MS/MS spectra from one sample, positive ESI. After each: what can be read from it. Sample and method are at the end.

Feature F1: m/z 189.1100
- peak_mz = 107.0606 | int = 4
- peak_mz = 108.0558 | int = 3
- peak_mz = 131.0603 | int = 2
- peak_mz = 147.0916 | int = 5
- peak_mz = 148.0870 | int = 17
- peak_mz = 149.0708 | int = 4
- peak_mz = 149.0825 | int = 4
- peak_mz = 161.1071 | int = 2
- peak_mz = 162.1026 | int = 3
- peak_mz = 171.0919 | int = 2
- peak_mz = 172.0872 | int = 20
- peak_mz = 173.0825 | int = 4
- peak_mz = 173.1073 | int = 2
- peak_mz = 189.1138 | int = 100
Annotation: Small ions: 108.0558 C5H6N3+, 107.0606 C6H7N2+. Formula: undetermined. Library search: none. RT 707 s.

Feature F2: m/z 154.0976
- peak_mz = 111.0669 | int = 11
- peak_mz = 112.0509 | int = 10 | id = C4H6N3O+ (C3H6 lost)
- peak_mz = 112.0757 | int = 4 | id = C6H10NO+ (CH2N2 lost)
- peak_mz = 126.0665 | int = 100 | id = C5H8N3O+ (C2H4 lost)
- peak_mz = 154.0977 | int = 75 | id = precursor
Annotation: Likely formula C7H11N3O ([M+H]+, ion C7H12N3O+). Estimated probability 0.78. RT 703 s.
Possible structures for C7H11N3O [M+H]+ (probability): 4-ethoxy-6-methylpyrimidin-2-amine, CCOc1cc(C)nc(N)n1 (0.12) | not listed (0.88)

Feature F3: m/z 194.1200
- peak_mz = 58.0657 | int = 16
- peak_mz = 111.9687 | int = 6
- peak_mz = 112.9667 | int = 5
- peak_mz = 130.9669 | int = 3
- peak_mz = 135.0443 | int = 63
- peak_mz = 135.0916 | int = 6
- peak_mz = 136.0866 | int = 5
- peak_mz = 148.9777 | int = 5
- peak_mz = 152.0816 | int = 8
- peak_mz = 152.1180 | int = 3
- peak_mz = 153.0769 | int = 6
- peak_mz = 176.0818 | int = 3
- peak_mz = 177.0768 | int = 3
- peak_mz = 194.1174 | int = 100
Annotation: Small ions: 58.0657 C3H8N+. Formula: undetermined. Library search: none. RT 711 s.

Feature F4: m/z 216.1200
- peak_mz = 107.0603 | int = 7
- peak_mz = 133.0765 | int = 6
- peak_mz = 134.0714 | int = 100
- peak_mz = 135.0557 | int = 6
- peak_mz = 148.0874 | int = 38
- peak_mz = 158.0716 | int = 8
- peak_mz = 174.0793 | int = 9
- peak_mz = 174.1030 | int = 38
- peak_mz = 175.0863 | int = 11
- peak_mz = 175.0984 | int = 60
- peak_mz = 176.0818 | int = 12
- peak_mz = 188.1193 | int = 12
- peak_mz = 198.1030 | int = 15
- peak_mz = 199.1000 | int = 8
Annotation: Small ions: 107.0603 C6H7N2+. Formula: undetermined. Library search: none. RT 704 s.

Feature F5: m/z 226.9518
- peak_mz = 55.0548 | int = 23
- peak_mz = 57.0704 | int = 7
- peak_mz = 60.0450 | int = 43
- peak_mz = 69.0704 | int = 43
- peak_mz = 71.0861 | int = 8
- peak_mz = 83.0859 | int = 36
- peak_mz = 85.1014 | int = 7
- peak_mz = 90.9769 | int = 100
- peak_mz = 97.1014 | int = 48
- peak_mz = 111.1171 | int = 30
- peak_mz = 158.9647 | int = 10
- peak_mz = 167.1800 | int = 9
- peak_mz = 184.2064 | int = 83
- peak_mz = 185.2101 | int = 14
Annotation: Likely salt cluster ion: C3HO4F3Na3+. Estimated probability 0.95. RT 709 s.

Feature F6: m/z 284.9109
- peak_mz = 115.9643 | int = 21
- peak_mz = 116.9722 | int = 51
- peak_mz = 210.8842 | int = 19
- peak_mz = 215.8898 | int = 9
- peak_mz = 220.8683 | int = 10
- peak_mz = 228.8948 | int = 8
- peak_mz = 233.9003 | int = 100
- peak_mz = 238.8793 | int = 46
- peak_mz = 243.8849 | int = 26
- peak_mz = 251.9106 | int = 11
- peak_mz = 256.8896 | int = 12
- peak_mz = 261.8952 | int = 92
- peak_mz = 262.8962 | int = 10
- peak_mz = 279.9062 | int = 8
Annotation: Likely inorganic or metal-containing ion. Estimated probability 0.80. RT 712 s.

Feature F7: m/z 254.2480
- peak_mz = 55.0548 | int = 9 | id = C4H7+
- peak_mz = 57.0705 | int = 12 | id = C4H9+
- peak_mz = 60.0449 | int = 22 | id = C2H6NO+
- peak_mz = 69.0703 | int = 24 | id = C5H9+
- peak_mz = 71.0860 | int = 6 | id = C5H11+
- peak_mz = 83.0858 | int = 26 | id = C6H11+
- peak_mz = 85.1016 | int = 5 | id = C6H13+
- peak_mz = 97.1015 | int = 15 | id = C7H13+
- peak_mz = 111.1171 | int = 10 | id = C8H15+
- peak_mz = 125.1328 | int = 7 | id = C9H17+
- peak_mz = 208.8849 | int = 5
- peak_mz = 212.2377 | int = 40 | id = C14H30N+ (C2H2O lost)
- peak_mz = 231.9002 | int = 6
- peak_mz = 254.2482 | int = 100 | id = precursor
Annotation: Likely formula C16H31NO ([M+H]+, ion C16H32NO+). Estimated probability 0.81. RT 711 s.

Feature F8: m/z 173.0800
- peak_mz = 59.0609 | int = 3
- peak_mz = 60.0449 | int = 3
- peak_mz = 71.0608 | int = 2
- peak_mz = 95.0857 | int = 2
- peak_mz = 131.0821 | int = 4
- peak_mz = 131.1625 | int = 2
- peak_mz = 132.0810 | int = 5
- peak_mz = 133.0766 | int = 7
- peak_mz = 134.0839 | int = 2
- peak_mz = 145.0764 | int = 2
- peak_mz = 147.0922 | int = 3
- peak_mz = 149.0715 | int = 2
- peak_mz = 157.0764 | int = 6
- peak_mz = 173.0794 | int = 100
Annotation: Tentative composition C7H10N4Na+. This ion alone may not settle the call. RT 707 s.

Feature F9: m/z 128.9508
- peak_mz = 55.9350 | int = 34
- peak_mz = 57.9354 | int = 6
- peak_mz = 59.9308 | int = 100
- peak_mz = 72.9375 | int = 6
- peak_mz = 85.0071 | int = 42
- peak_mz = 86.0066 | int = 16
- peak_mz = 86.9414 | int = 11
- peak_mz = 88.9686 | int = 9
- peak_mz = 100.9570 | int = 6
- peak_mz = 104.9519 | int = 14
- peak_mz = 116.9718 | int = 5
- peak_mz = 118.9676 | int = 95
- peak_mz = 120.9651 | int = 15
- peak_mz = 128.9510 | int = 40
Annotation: Likely inorganic or metal-containing ion. Estimated probability 0.80. RT 713 s.

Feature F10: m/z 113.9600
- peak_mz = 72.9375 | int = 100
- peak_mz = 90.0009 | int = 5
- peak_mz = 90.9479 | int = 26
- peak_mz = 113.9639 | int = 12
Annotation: Likely inorganic or metal-containing ion. Estimated probability 0.80. RT 713 s.

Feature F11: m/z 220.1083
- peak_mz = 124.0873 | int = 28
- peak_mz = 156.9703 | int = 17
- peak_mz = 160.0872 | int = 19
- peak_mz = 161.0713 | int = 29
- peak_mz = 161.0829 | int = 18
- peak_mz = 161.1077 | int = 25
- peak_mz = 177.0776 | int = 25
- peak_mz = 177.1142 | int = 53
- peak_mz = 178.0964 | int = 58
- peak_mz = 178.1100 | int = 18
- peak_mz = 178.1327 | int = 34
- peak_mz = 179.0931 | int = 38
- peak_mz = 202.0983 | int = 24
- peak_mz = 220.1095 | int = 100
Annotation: Tentative composition C11H14N3O2+. This ion alone may not settle the call. RT 705 s.

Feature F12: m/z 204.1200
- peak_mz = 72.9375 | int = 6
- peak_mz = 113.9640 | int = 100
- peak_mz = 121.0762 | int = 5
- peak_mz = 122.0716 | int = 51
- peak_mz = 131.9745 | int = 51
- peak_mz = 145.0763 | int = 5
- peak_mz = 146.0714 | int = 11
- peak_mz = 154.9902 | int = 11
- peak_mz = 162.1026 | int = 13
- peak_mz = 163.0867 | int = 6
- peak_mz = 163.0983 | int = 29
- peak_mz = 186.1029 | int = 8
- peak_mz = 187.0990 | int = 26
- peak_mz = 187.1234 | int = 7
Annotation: Formula: undetermined. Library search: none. RT 708 s.

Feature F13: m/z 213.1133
- peak_mz = 73.0652 | int = 21 | id = C4H9O+
- peak_mz = 81.0337 | int = 2 | id = C5H5O+
- peak_mz = 83.0859 | int = 5 | id = C6H11+
- peak_mz = 97.0651 | int = 2 | id = C6H9O+
- peak_mz = 97.1013 | int = 2 | id = C7H13+
- peak_mz = 109.0286 | int = 6 | id = C6H5O2+
- peak_mz = 131.9299 | int = 14
- peak_mz = 139.0395 | int = 13 | id = C7H7O3+ (C4H10O lost)
- peak_mz = 141.0550 | int = 24 | id = C7H9O3+ (C4H8O lost)
- peak_mz = 148.9441 | int = 4
- peak_mz = 149.9406 | int = 27
- peak_mz = 170.1910 | int = 5
- peak_mz = 208.8845 | int = 7
- peak_mz = 213.1139 | int = 100 | id = precursor
Annotation: Likely formula C11H16O4 ([M+H]+, ion C11H17O4+). A better scan would help confirm this. Estimated probability 0.76. RT 710 s.

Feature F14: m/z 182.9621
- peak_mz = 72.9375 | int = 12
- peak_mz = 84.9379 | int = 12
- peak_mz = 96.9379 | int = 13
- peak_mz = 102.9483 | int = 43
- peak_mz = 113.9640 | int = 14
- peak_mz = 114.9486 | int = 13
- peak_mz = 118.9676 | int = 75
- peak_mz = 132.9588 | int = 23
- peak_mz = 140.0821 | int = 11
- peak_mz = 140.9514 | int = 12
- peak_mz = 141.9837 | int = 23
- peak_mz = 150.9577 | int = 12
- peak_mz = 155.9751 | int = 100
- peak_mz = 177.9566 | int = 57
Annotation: Likely inorganic or metal-containing ion. Estimated probability 0.80. RT 710 s.

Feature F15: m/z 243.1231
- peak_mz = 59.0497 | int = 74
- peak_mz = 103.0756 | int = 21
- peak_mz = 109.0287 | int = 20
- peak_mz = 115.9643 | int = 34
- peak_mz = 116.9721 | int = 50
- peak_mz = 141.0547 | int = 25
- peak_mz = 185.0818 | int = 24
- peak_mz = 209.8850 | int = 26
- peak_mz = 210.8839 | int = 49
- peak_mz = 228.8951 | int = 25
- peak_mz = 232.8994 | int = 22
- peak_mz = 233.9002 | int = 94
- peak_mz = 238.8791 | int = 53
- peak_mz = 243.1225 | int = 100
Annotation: Small ions: 109.0287 C6H5O2+, 103.0756 C5H11O2+, 59.0497 C3H7O+. Formula: undetermined. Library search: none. RT 712 s.

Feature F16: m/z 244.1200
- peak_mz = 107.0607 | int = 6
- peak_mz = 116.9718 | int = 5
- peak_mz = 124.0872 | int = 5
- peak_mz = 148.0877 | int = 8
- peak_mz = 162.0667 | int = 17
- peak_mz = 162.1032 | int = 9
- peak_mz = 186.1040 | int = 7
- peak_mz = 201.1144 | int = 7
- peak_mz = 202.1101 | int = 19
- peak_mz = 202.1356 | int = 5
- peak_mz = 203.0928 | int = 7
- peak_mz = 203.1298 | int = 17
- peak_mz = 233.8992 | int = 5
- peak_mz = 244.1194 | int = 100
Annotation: Losses from the precursor: C2H2O to 202.1101, HNCO to 201.1144. Small ions: 124.0872 C6H10N3+, 107.0607 C6H7N2+. Formula: undetermined. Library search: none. RT 705 s.

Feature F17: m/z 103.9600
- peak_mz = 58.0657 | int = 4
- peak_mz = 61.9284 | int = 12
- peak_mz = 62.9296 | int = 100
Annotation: Likely inorganic or metal-containing ion. Estimated probability 0.80. RT 713 s.

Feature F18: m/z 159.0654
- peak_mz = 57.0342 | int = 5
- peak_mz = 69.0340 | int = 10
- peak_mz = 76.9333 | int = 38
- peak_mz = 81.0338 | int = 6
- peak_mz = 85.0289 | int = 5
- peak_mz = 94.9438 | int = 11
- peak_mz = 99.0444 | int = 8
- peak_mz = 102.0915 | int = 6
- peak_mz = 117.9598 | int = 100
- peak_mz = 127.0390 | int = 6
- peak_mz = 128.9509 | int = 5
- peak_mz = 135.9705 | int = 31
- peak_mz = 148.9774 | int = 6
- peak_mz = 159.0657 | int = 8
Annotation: Likely inorganic or metal-containing ion. Estimated probability 0.80. RT 711 s.

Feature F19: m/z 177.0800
- peak_mz = 89.0599 | int = 26
- peak_mz = 93.0453 | int = 3 | id = C5H5N2+ (C3H4N2O lost)
- peak_mz = 94.0403 | int = 4 | id = C4H4N3+ (C4H5NO lost)
- peak_mz = 107.0606 | int = 3 | id = C6H7N2+ (C2H2N2O lost)
- peak_mz = 134.0714 | int = 13 | id = C7H8N3+ (HNCO lost)
- peak_mz = 135.0559 | int = 3 | id = C7H7N2O+ (CH2N2 lost)
- peak_mz = 135.0670 | int = 13 | id = C6H7N4+ (C2H2O lost)
- peak_mz = 135.0920 | int = 5
- peak_mz = 136.0509 | int = 7 | id = C6H6N3O+ (C2H3N lost)
- peak_mz = 136.0873 | int = 5
- peak_mz = 149.0712 | int = 3
- peak_mz = 149.0828 | int = 7 | id = C7H9N4+ (CO lost)
- peak_mz = 150.0667 | int = 5 | id = C7H8N3O+ (HCN lost)
- peak_mz = 177.0779 | int = 100 | id = precursor
Annotation: Likely formula C8H8N4O ([M+H]+, ion C8H9N4O+). Estimated probability 0.86. RT 702 s.

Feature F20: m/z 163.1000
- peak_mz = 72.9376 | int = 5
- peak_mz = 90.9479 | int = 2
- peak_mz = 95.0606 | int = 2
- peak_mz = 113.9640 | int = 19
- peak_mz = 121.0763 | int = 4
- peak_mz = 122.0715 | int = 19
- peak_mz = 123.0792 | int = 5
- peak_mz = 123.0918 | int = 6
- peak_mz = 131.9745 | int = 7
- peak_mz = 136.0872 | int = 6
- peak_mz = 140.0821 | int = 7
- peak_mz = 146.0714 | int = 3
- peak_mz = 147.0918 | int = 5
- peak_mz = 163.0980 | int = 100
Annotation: Small ions: 136.0872 C7H10N3+, 122.0715 C6H8N3+, 121.0763 C7H9N2+. Formula: undetermined. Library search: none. RT 706 s.

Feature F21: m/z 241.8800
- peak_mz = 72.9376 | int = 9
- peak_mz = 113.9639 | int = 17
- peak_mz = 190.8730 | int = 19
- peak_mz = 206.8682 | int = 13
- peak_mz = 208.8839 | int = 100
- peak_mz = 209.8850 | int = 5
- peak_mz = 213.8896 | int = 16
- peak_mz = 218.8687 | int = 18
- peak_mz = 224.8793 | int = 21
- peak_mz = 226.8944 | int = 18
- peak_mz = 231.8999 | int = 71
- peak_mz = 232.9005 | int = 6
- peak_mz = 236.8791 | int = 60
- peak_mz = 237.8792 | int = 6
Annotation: Likely inorganic or metal-containing ion. Estimated probability 0.80. RT 712 s.

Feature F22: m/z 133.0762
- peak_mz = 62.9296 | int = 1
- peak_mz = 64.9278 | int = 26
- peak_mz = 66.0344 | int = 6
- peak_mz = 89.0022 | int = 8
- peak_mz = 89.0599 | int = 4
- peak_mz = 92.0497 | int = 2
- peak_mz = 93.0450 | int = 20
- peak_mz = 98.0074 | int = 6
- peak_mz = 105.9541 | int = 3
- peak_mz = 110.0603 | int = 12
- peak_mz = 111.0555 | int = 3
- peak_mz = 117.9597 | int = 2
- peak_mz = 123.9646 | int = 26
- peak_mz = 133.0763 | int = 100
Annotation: Tentative composition C8H9N2+. Possibly formed in the source. RT 709 s.

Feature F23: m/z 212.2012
- peak_mz = 55.0548 | int = 21 | id = C4H7+
- peak_mz = 60.0450 | int = 30 | id = C2H6NO+
- peak_mz = 69.0703 | int = 25 | id = C5H9+
- peak_mz = 73.0652 | int = 54 | id = C4H9O+
- peak_mz = 83.0859 | int = 57 | id = C6H11+
- peak_mz = 97.1014 | int = 48 | id = C7H13+
- peak_mz = 109.0286 | int = 9
- peak_mz = 115.9643 | int = 8
- peak_mz = 124.0521 | int = 9
- peak_mz = 139.0394 | int = 29
- peak_mz = 141.0548 | int = 84
- peak_mz = 147.9462 | int = 6
- peak_mz = 170.1906 | int = 57 | id = C11H24N+ (C2H2O lost)
- peak_mz = 212.2012 | int = 100 | id = precursor
Annotation: The ion is C13H26NO+. Estimated probability 1.00. RT 710 s.

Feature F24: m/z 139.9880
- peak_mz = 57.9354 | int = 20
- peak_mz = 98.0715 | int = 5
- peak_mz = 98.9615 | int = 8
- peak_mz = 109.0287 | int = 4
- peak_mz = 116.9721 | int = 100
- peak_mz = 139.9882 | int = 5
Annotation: Likely nickel adduct ion: NiC4H6N2+. Estimated probability 0.60. RT 711 s.

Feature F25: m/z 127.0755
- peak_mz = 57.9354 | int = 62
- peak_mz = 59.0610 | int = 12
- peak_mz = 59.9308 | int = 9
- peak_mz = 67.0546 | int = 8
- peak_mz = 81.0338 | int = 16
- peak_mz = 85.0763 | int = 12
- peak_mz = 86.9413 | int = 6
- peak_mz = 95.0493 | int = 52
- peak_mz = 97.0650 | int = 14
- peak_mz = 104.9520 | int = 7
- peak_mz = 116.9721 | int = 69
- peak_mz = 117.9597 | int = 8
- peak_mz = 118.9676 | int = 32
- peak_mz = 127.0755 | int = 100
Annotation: Tentative composition C7H11O2+. Possibly formed in the source. RT 712 s.

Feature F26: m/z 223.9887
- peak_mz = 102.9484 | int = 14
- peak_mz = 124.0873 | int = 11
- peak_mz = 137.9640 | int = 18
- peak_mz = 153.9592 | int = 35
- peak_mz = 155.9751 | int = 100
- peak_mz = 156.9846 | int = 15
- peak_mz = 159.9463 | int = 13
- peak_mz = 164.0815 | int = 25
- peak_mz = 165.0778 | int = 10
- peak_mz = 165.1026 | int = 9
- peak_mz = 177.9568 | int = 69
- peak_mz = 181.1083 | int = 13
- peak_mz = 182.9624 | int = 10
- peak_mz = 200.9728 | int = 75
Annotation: Likely inorganic or metal-containing ion. Estimated probability 0.80. RT 706 s.

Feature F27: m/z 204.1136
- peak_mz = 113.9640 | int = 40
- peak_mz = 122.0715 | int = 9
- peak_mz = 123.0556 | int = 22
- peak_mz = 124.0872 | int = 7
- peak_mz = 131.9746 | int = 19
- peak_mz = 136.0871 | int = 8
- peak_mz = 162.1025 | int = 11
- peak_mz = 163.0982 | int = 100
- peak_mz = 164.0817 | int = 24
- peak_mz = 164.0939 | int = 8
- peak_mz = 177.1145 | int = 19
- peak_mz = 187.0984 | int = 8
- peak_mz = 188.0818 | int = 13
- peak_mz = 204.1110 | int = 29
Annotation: Tentative composition C11H14N3O+. This spectrum alone may not be enough to confirm it. RT 704 s.

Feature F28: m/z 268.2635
- peak_mz = 55.0548 | int = 13 | id = C4H7+
- peak_mz = 57.0705 | int = 19 | id = C4H9+
- peak_mz = 60.0450 | int = 23 | id = C2H6NO+
- peak_mz = 69.0703 | int = 41 | id = C5H9+
- peak_mz = 71.0859 | int = 12 | id = C5H11+
- peak_mz = 83.0858 | int = 36 | id = C6H11+
- peak_mz = 85.1014 | int = 9 | id = C6H13+
- peak_mz = 97.1014 | int = 26 | id = C7H13+
- peak_mz = 111.1171 | int = 17 | id = C8H15+
- peak_mz = 125.1328 | int = 8 | id = C9H17+
- peak_mz = 220.8849 | int = 7
- peak_mz = 226.2532 | int = 44 | id = C15H32N+ (C2H2O lost)
- peak_mz = 227.2570 | int = 5
- peak_mz = 268.2639 | int = 100 | id = precursor
Annotation: Tentative composition C17H34NO+. Estimated probability 0.88. RT 712 s.

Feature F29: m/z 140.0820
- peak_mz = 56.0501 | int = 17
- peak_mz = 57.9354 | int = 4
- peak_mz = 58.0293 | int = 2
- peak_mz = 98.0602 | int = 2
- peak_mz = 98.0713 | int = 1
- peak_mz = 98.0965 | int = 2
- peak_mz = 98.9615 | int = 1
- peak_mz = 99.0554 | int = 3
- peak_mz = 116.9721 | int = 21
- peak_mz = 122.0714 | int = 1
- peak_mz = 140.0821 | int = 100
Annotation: Likely formula C6H9N3O ([M+H]+, ion C6H10N3O+). RT 703 s.

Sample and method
Sample origin: Homo sapiens
Instrument: Q Exactive
Time: 16:00 h
Extract: 80% methanol
Material: saliva
Title: SEED - Saliva Dataset
